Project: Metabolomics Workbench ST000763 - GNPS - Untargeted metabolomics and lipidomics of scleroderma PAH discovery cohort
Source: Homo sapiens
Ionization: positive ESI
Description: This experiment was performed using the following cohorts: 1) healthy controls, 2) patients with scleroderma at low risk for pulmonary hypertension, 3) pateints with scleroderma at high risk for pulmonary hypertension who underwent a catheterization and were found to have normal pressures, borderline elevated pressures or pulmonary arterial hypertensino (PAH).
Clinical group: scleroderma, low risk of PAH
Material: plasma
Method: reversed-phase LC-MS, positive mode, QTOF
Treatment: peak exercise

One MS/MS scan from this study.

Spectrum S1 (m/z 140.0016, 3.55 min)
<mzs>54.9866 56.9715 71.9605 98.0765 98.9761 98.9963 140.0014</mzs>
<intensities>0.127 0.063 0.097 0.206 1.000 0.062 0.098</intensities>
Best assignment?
Likely inorganic or metal-containing ion. A better scan would help confirm this. (p = 0.59)
